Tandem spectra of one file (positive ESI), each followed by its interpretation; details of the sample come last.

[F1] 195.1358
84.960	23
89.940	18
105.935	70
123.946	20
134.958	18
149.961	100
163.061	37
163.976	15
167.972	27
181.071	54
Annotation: Likely inorganic or metal-containing ion. (p = 0.80) The spectrum may be mixed. RT = 534 s CE 32.

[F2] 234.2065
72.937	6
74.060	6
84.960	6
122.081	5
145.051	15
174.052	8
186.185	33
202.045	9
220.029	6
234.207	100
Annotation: Tentative composition C12H28NO3+. This spectrum alone may not be enough to confirm it. RT = 534 s CE 32.

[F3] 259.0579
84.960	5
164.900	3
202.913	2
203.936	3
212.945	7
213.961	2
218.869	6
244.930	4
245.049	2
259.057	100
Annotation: The ion is C12H12NaO5+. This ion alone may not settle the call. RT = 535 s CE 32.

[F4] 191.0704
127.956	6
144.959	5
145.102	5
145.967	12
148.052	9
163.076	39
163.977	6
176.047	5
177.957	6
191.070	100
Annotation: Likely 3,4-Dimethoxycinnamic acid, COc1ccc(C=CC(=O)O)cc1OC or a close isomer (C11H12O4, [M+H-H2O]+). (p = 0.74) The spectrum may be mixed. RT = 535 s CE 32.
Ranked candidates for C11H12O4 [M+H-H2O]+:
0.46 3,4-Dimethoxycinnamic acid, COc1ccc(C=CC(=O)O)cc1OC
0.54 something else
Peaks:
148.052: C9H8O2+•
163.076: C10H11O2+
176.047: C10H8O3+•
191.070: precursor

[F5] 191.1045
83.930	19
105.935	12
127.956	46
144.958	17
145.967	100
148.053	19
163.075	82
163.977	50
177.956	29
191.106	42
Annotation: Likely inorganic or metal-containing ion. (p = 0.80) The spectrum may be mixed. RT = 536 s CE 32.

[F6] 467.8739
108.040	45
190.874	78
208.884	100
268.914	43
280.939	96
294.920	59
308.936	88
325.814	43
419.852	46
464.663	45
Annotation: Likely inorganic or metal-containing ion. (p = 0.65). RT = 537 s CE 32.

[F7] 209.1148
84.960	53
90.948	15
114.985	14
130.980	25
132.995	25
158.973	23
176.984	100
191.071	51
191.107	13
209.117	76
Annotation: No confident formula. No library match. The spectrum may be mixed. RT = 537 s CE 32.

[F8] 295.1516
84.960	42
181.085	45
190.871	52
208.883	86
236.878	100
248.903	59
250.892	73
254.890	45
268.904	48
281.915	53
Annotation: Likely inorganic or metal-containing ion. This scan alone may not settle the call. (p = 0.78) The spectrum may be mixed. RT = 538 s CE 32.

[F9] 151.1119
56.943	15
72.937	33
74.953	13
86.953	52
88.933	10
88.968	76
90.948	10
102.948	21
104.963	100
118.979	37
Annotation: Tentative composition C10H15O+. This ion alone may not settle the call. Much of the strong signal is not assigned to this ion. The spectrum may be mixed. RT = 539 s CE 32.

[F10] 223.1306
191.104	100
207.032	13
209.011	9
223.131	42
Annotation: C11H20NaO3+; most likely C11H20O3 as [M+Na]+. No structure assigned. (p = 0.80). RT = 539 s CE 32.
Peaks:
191.104: C10H16NaO2+
223.131: precursor

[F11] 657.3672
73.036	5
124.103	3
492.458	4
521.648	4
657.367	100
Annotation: The ion is C28H58NaO15+. This ion alone may not settle the call. RT = 540 s CE 32.

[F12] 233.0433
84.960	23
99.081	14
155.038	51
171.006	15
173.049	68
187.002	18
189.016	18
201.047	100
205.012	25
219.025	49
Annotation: No confident formula. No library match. The spectrum may be mixed. RT = 540 s CE 32.

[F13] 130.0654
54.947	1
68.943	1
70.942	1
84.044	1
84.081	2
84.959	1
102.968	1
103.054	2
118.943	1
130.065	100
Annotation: The ion is C9H8N+. May be an in-source fragment. RT = 540 s CE 32.

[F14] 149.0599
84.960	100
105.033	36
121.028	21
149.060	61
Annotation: Tentative composition C9H9O2+. May be an in-source fragment. The spectrum may be mixed. RT = 540 s CE 32.

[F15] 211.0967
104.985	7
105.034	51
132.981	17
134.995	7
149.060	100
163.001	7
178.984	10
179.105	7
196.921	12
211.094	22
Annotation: Tentative composition C11H15O4+. (p = 0.86) The spectrum may be mixed. RT = 540 s CE 32.
Ranked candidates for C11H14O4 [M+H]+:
0.39 2-(2-Hydroxyethoxy)ethyl benzoate, O=C(OCCOCCO)c1ccccc1
0.61 something else
Peaks:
105.034: C7H5O+
149.060: C9H9O2+

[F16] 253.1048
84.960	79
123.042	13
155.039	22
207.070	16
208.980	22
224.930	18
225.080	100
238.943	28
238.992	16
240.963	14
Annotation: Likely inorganic or metal-containing ion. This scan alone may not settle the call. (p = 0.78) The spectrum may be mixed. RT = 541 s CE 32.

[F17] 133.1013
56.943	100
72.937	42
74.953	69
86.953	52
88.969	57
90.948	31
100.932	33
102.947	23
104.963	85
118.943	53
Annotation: Likely inorganic or metal-containing ion. (p = 0.80) The spectrum may be mixed. RT = 542 s CE 32.

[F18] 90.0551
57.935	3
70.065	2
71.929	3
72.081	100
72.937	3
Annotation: Tentative composition C3H8NO2+. Much of the strong signal is not assigned to this ion. The spectrum may be mixed. RT = 542 s CE 32.

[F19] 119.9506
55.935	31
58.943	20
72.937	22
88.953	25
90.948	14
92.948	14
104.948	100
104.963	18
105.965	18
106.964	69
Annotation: Likely inorganic or metal-containing ion. (p = 0.80) The spectrum may be mixed. RT = 542 s CE 32.

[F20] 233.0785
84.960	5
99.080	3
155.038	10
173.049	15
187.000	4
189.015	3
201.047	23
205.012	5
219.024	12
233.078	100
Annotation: Tentative composition C11H14NaO4+. This ion alone may not settle the call. RT = 542 s CE 32.

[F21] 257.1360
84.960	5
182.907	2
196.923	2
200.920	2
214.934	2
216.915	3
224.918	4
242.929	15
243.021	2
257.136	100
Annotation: Likely inorganic or metal-containing ion. (p = 0.80). RT = 542 s CE 32.

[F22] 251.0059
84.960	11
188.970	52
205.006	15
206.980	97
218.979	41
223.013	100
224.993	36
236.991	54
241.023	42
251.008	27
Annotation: Mass differences fit CH4O to 218.979. No confident formula. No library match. The spectrum may be mixed. RT = 543 s CE 32.

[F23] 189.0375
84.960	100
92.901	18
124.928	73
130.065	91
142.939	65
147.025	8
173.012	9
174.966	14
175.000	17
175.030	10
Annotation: Likely inorganic or metal-containing ion. (p = 0.80). RT = 543 s CE 32.

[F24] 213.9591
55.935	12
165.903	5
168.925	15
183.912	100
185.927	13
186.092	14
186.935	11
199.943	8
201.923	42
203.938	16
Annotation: Likely inorganic or metal-containing ion. (p = 0.80). RT = 543 s CE 32.

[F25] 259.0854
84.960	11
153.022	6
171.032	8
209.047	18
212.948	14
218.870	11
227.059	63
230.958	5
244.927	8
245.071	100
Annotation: Likely metal adduct ion. (p = 0.89). RT = 544 s CE 32.

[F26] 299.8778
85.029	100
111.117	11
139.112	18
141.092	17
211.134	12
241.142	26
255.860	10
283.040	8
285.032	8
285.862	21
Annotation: Low-mass fragments fit 85.029 C4H5O2+. No confident formula. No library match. The spectrum may be mixed. RT = 544 s CE 32.

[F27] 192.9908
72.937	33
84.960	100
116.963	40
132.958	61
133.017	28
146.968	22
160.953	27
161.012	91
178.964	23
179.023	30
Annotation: Likely inorganic or metal-containing ion. (p = 0.80) The spectrum may be mixed. RT = 544 s CE 32.

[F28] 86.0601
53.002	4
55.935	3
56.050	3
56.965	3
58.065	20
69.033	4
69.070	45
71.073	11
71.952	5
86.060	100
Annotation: C4H8NO+; most likely C4H7NO as [M+H]+. No structure assigned. The spectrum may be mixed. RT = 545 s CE 32.

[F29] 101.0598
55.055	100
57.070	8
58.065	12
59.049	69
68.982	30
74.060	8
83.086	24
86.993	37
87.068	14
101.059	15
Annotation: [M+H]+ of C5H8O2; best candidate, uncertain: Acetylacetone, CC(=O)CC(C)=O. (p = 0.53) The spectrum may be mixed. RT = 545 s CE 32.
Ranked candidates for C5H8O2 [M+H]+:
0.53 Acetylacetone, CC(=O)CC(C)=O
0.04 Tiglic acid, CC=C(C)C(=O)O
0.03 4-pentenoic acid, C=CCCC(=O)O
0.03 3,3-Dimethylacrylic acid, CC(C)=CC(=O)O
0.37 something else
Peaks:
55.055: C4H7+
57.070: C4H9+
59.049: C3H7O+
101.059: precursor

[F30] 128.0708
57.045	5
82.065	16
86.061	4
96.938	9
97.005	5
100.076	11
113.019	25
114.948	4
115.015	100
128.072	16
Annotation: The ion is C6H10NO2+. This scan alone may not settle the call. Much of the strong signal is not assigned to this ion. The spectrum may be mixed. RT = 545 s CE 32.

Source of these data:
Species: Homo sapiens
Acquired on: Thermo Q Exactive HF-X Orbitrap
Run type: standard
Material: NIST SRM 1950 blood plasma
This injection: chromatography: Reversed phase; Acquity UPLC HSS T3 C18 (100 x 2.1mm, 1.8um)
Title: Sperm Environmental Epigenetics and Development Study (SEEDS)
